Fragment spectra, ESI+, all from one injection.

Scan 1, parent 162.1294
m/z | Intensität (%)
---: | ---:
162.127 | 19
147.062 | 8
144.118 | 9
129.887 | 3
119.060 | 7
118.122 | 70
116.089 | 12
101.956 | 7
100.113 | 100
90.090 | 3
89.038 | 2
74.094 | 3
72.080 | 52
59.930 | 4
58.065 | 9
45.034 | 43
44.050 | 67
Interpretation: Precursor loses C2H6O to 116.089. By mass alone: 72.080 C4H10N+, 58.065 C3H8N+, 44.050 C2H6N+. No confident formula. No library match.

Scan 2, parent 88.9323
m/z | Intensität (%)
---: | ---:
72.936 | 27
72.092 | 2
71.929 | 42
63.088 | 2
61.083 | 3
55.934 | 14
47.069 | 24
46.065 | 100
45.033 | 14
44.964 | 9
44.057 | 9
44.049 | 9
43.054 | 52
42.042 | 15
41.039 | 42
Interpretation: Reads as iron adduct ion (FeHO2+). Estimated probability 0.97.

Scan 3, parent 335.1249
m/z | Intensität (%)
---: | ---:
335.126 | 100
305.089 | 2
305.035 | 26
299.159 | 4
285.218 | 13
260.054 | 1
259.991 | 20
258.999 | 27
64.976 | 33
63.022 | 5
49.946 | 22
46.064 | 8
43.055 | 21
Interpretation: By mass alone: 63.022 C5H3+, 46.064 C2H8N+. No confident formula. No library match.

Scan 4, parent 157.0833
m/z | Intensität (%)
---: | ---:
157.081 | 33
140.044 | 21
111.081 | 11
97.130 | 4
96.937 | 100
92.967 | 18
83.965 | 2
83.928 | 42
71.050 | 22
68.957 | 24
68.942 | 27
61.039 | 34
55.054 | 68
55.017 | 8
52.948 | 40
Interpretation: By mass alone: 55.017 C3H3O+. No confident formula. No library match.

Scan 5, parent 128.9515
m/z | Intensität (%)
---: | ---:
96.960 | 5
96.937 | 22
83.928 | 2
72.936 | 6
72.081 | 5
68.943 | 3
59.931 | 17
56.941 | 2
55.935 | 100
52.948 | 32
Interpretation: Likely inorganic or metal-containing ion. Estimated probability 0.80.

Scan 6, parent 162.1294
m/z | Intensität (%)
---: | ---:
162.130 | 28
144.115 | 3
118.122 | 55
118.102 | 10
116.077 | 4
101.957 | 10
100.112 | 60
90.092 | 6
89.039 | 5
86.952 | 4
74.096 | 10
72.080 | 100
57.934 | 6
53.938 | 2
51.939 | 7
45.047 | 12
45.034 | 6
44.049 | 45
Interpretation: By mass alone: 100.112 C6H14N+, 89.039 C7H5+, 74.096 C4H12N+, 72.080 C4H10N+, 44.049 C2H6N+. No confident formula. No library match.

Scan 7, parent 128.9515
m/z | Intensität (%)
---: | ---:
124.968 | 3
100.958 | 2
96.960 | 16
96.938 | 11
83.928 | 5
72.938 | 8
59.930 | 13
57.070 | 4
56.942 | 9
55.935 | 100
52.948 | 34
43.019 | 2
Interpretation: Likely inorganic or metal-containing ion. Estimated probability 0.80.

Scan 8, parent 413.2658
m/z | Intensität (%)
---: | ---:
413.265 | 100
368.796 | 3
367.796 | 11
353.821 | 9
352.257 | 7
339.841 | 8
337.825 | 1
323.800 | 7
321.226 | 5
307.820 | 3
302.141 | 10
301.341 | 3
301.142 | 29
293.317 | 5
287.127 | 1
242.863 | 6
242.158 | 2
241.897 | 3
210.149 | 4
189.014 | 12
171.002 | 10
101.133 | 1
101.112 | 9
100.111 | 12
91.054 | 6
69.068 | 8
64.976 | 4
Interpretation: The ion is C24H38NaO4+.

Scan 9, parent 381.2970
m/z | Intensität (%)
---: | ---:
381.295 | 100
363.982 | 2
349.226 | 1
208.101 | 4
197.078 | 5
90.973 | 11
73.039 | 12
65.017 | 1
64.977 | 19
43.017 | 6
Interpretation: Tentative composition C21H42NaO4+.

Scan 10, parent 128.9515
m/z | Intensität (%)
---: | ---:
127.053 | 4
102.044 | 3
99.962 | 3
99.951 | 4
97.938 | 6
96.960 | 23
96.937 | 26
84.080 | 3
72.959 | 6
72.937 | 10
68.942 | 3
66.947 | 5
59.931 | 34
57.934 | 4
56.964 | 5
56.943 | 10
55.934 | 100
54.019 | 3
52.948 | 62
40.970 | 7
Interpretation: Likely inorganic or metal-containing ion. Estimated probability 0.80.

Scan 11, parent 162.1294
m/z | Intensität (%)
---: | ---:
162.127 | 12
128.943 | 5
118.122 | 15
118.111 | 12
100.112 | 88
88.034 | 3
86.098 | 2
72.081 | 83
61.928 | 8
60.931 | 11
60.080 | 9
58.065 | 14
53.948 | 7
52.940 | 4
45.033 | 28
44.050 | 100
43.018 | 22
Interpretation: By mass alone: 100.112 C6H14N+, 72.081 C4H10N+, 58.065 C3H8N+, 44.050 C2H6N+. No confident formula. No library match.

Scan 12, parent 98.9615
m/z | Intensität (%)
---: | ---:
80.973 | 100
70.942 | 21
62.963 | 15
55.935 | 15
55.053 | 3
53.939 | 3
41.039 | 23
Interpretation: Likely inorganic or metal-containing ion. Estimated probability 0.80.

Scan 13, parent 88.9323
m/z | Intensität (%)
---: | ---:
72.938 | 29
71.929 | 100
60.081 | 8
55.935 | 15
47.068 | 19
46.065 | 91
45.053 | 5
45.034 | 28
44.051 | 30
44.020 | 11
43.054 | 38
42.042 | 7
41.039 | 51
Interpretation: Reads as iron adduct ion (FeHO2+). Estimated probability 0.97.

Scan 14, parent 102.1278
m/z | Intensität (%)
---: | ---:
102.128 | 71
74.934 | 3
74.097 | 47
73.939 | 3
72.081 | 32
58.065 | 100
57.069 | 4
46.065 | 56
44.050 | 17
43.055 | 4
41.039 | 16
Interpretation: Likely Triethylamine, CCN(CC)CC (C6H15N, [M+H]+). Likely class: Organonitrogen compounds. Estimated probability 0.80.
Peak assignments: m/z 41.039 C3H5+ loss of C3H11N; m/z 44.050 C2H6N+ loss of C4H10; m/z 46.065 C2H8N+ loss of C4H8; m/z 57.069 C4H9+ loss of C2H7N; m/z 58.065 C3H8N+ loss of C3H8; m/z 72.081 C4H10N+ loss of C2H6; m/z 74.097 C4H12N+ loss of C2H4; m/z 102.128 C6H16N+ (precursor)
Structure candidates for C6H15N [M+H]+, most likely first: Triethylamine, CCN(CC)CC 80%; something else 20%

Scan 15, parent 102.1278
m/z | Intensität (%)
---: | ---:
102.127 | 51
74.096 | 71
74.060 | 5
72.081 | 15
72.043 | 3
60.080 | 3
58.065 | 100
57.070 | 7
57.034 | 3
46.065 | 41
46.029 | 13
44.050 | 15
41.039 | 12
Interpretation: Likely Triethylamine, CCN(CC)CC (C6H15N, [M+H]+). Estimated probability 0.80.
Peak assignments: m/z 41.039 C3H5+ loss of C3H11N; m/z 44.050 C2H6N+ loss of C4H10; m/z 46.065 C2H8N+ loss of C4H8; m/z 57.070 C4H9+ loss of C2H7N; m/z 58.065 C3H8N+ loss of C3H8; m/z 72.081 C4H10N+ loss of C2H6; m/z 74.096 C4H12N+ loss of C2H4; m/z 102.127 C6H16N+ (precursor)
Structure candidates for C6H15N [M+H]+, most likely first: Triethylamine, CCN(CC)CC 80%; something else 20%

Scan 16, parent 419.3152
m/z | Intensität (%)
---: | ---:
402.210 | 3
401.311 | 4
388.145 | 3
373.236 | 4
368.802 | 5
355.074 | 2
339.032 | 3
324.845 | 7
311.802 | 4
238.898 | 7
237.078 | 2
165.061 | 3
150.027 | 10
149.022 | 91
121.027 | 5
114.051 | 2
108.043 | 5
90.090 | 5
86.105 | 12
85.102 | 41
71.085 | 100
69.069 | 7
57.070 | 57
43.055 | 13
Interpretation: Tentative composition C26H43O4+. The call may need more than this one scan. Estimated probability 0.76.
Peak assignments: m/z 43.055 C3H7+; m/z 57.070 C4H9+; m/z 69.069 C5H9+; m/z 71.085 C5H11+; m/z 85.102 C6H13+; m/z 121.027 C7H5O2+

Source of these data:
Sample origin: Homo sapiens
Instrument: 6545 Q-TOF LC/MS
Title: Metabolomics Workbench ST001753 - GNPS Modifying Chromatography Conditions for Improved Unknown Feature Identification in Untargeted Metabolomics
Tags: GNPS
